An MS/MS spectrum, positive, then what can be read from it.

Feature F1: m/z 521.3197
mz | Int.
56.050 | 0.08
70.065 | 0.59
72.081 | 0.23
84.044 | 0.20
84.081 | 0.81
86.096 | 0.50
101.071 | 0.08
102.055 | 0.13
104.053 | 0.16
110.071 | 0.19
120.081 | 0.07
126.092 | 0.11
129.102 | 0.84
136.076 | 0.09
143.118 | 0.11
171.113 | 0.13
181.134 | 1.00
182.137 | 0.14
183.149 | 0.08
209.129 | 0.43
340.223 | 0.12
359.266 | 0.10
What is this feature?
Small ions: 171.113 C8H15N2O2+, 143.118 C7H15N2O+, 136.076 C8H10NO+, 129.102 C6H13N2O+, 126.092 C7H12NO+, 120.081 C8H10N+, 110.071 C5H8N3+, 102.055 C4H8NO2+, 101.071 C4H9N2O+, 86.096 C5H12N+, 84.081 C5H10N+, 84.044 C4H6NO+, 72.081 C4H10N+, 70.065 C4H8N+, 56.050 C3H6N+. Possible markers: 110.071 (histidine immonium), 86.096 (leucine or isoleucine immonium), 84.081 (lysine or pipecolate immonium). Ranked ion formulas (unconfirmed): C32H45N2O2S+, score 0.14. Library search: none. Retention 2.0 min.

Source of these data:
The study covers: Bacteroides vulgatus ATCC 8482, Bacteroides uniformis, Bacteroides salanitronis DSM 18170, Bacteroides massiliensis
MS platform: Q Exactive
Preparation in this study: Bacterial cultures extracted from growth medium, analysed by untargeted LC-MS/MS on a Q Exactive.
Strain: G000209385 | Lachnospiraceae bacterium 2_1_58
Study: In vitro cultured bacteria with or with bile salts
